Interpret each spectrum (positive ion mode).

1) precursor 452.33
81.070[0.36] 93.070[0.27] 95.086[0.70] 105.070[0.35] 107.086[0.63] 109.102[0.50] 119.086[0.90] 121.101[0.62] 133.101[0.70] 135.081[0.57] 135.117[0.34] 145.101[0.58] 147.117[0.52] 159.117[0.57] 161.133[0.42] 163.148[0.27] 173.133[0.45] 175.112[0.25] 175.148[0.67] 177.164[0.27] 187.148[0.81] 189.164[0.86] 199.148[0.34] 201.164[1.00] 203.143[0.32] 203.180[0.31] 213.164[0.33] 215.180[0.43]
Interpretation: Fragments with one fitting formula: 173.133 C13H17+, 119.086 C9H11+, 109.102 C8H13+, 107.086 C8H11+, 105.070 C8H9+, 95.086 C7H11+, 93.070 C7H9+, 81.070 C6H9+. RT 5.4 min.

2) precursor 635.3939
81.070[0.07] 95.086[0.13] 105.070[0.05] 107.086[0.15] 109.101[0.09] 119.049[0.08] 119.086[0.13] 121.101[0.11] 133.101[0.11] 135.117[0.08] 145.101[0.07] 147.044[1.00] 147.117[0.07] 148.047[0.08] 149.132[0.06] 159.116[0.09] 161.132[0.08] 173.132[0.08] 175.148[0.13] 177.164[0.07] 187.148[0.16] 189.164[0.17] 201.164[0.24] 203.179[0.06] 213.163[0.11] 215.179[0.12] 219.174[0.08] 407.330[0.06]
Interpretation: Fragments with one fitting formula: 173.132 C13H17+, 149.132 C11H17+, 119.086 C9H11+, 109.101 C8H13+, 107.086 C8H11+, 105.070 C8H9+, 95.086 C7H11+, 81.070 C6H9+. RT 5.4 min.

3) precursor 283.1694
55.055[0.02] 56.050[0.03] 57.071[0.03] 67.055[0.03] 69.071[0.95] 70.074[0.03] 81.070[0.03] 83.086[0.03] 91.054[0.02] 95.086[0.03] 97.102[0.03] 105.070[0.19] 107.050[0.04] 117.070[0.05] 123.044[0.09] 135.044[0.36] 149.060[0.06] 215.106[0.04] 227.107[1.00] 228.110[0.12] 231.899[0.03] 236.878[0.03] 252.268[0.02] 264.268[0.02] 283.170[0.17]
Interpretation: Fragments with one fitting formula: 105.070 C8H9+, 69.071 C5H9+. RT 5.3 min.

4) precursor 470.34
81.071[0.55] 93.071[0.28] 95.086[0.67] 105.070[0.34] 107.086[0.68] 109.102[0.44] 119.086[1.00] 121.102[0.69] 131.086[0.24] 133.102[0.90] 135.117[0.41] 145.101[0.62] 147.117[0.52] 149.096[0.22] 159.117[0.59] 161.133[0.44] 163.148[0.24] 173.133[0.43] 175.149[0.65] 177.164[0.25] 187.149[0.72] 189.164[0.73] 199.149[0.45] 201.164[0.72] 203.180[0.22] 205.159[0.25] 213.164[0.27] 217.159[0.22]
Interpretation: Fragments with one fitting formula: 173.133 C13H17+, 119.086 C9H11+, 109.102 C8H13+, 107.086 C8H11+, 105.070 C8H9+, 95.086 C7H11+, 93.071 C7H9+, 81.071 C6H9+. RT 5.4 min.

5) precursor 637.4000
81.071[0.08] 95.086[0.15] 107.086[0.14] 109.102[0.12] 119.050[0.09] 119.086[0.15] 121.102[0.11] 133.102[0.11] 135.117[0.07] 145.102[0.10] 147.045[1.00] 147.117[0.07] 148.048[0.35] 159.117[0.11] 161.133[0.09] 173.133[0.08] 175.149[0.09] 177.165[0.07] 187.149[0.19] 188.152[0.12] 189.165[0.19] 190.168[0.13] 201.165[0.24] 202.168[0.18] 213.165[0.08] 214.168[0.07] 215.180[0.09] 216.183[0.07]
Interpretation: Best ion formula, uncertain: C39H55O7+. The selected precursor is its M+2 isotope peak. RT 5.5 min.

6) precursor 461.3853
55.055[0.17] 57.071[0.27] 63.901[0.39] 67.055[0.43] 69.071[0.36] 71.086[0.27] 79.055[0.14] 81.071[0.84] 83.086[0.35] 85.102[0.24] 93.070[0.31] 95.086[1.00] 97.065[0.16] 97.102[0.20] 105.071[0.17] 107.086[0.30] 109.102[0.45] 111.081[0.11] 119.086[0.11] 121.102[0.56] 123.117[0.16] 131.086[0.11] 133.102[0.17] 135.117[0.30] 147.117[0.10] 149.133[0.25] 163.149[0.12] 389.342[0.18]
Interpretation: Fragments with one fitting formula: 109.102 C8H13+, 107.086 C8H11+, 95.086 C7H11+, 93.070 C7H9+, 83.086 C6H11+, 81.071 C6H9+, 69.071 C5H9+, 67.055 C5H7+. RT 5.4 min.

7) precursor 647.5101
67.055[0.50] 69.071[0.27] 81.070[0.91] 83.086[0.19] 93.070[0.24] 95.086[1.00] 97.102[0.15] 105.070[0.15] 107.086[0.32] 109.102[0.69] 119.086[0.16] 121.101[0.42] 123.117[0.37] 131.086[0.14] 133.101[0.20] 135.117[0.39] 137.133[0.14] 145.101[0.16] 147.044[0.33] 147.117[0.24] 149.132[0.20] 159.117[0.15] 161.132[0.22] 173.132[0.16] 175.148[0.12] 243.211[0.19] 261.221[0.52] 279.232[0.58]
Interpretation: Fragments with one fitting formula: 149.132 C11H17+, 109.102 C8H13+, 107.086 C8H11+, 95.086 C7H11+, 93.070 C7H9+, 81.070 C6H9+, 69.071 C5H9+, 67.055 C5H7+. RT 5.4 min.

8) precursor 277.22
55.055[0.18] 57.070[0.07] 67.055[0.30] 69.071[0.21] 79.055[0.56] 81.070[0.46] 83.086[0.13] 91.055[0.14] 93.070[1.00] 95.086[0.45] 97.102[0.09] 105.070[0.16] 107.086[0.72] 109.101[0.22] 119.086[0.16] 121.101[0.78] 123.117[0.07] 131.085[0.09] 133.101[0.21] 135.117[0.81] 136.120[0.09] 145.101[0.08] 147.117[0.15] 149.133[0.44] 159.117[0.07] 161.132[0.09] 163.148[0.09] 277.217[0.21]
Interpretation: Fragments with one fitting formula: 69.071 C5H9+, 67.055 C5H7+, 57.070 C4H9+, 55.055 C4H7+. RT 5.3 min.

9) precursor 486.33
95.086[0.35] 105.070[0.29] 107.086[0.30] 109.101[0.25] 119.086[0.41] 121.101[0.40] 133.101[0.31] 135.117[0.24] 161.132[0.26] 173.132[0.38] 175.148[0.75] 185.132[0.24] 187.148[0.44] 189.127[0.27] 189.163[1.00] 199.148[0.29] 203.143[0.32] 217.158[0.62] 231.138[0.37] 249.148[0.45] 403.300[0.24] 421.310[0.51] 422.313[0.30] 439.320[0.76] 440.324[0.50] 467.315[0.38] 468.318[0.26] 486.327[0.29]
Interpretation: Likely formula C30H44O5 ([M+H]+, ion C30H45O5+). The selected precursor is its M+1 isotope peak. RT 5.4 min.

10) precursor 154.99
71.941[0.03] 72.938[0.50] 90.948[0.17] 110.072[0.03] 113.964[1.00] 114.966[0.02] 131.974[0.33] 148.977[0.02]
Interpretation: Reads as inorganic or metal-containing ion. RT 5.3 min.

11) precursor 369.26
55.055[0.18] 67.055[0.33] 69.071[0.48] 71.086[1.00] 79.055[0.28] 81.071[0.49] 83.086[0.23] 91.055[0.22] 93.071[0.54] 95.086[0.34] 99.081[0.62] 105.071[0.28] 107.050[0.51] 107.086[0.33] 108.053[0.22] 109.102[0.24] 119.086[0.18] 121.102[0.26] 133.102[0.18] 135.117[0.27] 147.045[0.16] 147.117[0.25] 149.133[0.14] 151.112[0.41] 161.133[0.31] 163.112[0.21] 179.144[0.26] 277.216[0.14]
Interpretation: Fragments with one fitting formula: 151.112 C10H15O+, 107.050 C7H7O+, 99.081 C6H11O+, 95.086 C7H11+, 93.071 C7H9+, 81.071 C6H9+, 71.086 C5H11+, 69.071 C5H9+. RT 5.5 min.

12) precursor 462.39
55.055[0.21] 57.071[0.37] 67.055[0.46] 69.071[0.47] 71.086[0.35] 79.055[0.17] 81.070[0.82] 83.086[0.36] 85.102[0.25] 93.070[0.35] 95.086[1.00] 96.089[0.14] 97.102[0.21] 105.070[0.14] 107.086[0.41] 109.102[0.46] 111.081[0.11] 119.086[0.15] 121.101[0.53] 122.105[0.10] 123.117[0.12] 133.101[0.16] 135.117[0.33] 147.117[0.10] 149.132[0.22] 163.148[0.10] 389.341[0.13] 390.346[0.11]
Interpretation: Likely formula C26H52O6 ([M+H]+, ion C26H53O6+). The selected precursor is its M+1 isotope peak. RT 5.4 min.

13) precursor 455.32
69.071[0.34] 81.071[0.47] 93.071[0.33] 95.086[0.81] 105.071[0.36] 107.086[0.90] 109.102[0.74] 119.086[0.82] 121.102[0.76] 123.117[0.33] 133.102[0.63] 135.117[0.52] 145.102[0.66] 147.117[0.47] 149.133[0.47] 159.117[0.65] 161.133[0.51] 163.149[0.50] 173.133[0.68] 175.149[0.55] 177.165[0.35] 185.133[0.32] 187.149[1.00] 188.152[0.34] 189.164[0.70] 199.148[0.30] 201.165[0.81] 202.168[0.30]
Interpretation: Best ion formula, uncertain: C25H44NO6+. The selected precursor is its M+1 isotope peak. RT 5.4 min.

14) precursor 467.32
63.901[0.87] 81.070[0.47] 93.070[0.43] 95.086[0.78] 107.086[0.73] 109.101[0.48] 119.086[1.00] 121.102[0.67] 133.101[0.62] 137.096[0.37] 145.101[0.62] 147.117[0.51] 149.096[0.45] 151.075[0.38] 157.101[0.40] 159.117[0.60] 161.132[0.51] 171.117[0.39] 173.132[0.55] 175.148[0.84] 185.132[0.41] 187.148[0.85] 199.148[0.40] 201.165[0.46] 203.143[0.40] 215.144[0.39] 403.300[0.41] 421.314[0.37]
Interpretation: Fragments with one fitting formula: 173.132 C13H17+, 157.101 C12H13+, 119.086 C9H11+, 109.101 C8H13+, 107.086 C8H11+, 95.086 C7H11+, 93.070 C7H9+, 81.070 C6H9+. RT 5.3 min.

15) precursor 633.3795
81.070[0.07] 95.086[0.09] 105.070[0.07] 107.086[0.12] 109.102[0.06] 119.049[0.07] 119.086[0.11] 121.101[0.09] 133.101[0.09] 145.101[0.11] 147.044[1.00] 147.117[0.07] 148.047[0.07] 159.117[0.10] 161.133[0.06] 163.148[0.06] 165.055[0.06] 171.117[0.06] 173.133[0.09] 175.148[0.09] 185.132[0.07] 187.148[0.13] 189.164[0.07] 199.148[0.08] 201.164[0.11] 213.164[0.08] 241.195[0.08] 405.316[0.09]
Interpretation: Fragments with one fitting formula: 173.133 C13H17+, 163.148 C12H19+, 119.086 C9H11+, 109.102 C8H13+, 107.086 C8H11+, 105.070 C8H9+, 95.086 C7H11+, 81.070 C6H9+. RT 5.3 min.

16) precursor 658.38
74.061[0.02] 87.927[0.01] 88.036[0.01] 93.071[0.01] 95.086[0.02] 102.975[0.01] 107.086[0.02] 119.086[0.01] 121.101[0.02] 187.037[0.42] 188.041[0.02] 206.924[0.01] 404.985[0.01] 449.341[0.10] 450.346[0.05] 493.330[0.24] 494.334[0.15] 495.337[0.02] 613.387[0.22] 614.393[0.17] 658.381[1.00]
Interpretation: Best ion formula, uncertain: C39H54NaO7+. The selected precursor is its M+1 isotope peak. RT 5.5 min.

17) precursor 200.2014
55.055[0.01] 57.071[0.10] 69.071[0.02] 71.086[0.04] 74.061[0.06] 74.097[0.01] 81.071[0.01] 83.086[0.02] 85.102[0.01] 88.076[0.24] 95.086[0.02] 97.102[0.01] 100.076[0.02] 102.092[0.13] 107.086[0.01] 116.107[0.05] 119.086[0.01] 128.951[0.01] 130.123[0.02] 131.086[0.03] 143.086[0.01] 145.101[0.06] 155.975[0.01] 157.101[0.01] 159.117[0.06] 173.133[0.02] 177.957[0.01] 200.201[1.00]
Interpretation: Fragments with one fitting formula: 116.107 C6H14NO+, 102.092 C5H12NO+, 88.076 C4H10NO+, 83.086 C6H11+, 74.061 C3H8NO+, 71.086 C5H11+, 69.071 C5H9+, 57.071 C4H9+. RT 5.4 min.

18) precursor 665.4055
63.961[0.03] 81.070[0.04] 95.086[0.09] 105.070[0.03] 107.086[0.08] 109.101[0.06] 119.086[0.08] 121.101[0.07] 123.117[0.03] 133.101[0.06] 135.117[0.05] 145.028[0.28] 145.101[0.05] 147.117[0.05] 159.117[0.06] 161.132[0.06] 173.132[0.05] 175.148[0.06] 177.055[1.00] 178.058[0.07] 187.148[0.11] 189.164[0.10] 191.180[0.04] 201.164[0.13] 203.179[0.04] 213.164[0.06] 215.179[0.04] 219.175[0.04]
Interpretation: Fragments with one fitting formula: 119.086 C9H11+, 109.101 C8H13+, 107.086 C8H11+, 95.086 C7H11+. RT 5.3 min.

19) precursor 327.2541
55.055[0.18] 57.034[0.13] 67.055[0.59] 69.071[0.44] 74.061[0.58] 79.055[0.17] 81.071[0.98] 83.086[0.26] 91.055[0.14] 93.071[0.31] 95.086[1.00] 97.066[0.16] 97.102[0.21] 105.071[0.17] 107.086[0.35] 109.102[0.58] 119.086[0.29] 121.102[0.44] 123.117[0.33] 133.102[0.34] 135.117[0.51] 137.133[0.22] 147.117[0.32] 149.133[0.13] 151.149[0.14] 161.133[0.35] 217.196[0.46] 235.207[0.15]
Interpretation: Fragments with one fitting formula: 109.102 C8H13+, 107.086 C8H11+, 95.086 C7H11+, 93.071 C7H9+, 81.071 C6H9+, 74.061 C3H8NO+, 69.071 C5H9+, 67.055 C5H7+. RT 5.5 min.

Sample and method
Sample origin: Euphorbiaceae
MS platform: Q-Exactive Plus
Preparation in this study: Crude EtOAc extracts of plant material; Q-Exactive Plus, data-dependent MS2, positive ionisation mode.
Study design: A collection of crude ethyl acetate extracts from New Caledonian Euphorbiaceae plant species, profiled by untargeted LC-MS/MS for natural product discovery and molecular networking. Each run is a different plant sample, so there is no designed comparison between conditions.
This injection: material: plant crude extract; method: Q-Exactive Plus, ddMS2, positive mode; extract: ethyl acetate; setting: New Caledonia
Project: New Caledonian Euphorbiaceae part1
MassIVE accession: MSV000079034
